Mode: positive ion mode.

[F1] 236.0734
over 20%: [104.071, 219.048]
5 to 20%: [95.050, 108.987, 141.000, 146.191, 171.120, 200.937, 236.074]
Precursor loses NH3 to 219.048. Low-mass fragments fit 104.071 C4H10NO2+, 95.050 C6H7O+. Retention time: 0.4 min. Collision energy 30.

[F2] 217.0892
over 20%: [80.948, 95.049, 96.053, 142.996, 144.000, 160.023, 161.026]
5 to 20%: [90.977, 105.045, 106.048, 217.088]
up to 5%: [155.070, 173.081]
Precursor loses C4H8 to 161.026. Low-mass fragments fit 95.049 C6H7O+. Retention time: 0.2 min. Collision energy 30.

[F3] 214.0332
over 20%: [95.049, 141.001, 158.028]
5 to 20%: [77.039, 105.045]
Not annotated. The spectrum may be mixed. Retention time: 0.2 min. Collision energy 30.

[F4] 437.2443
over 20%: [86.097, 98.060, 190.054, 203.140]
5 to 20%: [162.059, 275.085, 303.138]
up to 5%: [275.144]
Low-mass fragments fit 98.060 C5H8NO+, 86.097 C5H12N+. Commonly read as 86.097 (leucine or isoleucine immonium), though other structures fit. Tentative formulas, best first: C18H37N4O6S+ (74% of fragment height). Retention time: 0.4 min. Collision energy 30.

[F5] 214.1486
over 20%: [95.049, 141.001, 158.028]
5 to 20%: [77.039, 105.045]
No annotation. The spectrum may be mixed. Retention time: 0.0 min. Collision energy 30.

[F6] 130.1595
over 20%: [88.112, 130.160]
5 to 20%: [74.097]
Composition C8H20N+; not identified further. Class: Organonitrogen compounds. Retention time: 0.1 min. Collision energy 30.
Fragment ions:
m/z 74.097 C4H12N+ (C4H8 lost)
m/z 88.112 C5H14N+ (C3H6 lost)
m/z 130.160 C8H20N+ (precursor)

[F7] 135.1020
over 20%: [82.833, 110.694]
Composition C6H15O3+; not identified further. A better scan would help confirm this. Much of the strong signal is not assigned to this ion. Retention time: 0.0 min. Collision energy 30.

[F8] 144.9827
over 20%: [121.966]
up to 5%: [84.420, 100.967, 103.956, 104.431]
Likely inorganic or metal-containing ion. A better scan would help confirm this. Retention time: 0.0 min. Collision energy 30.

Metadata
Species: Homo sapiens
Instrument: Thermo Q Exactive Plus Orbitrap
This injection: method: CSH, positive mode; material: jejunum lumen supernatant; time: time point 2; factor: Time point 2
Title: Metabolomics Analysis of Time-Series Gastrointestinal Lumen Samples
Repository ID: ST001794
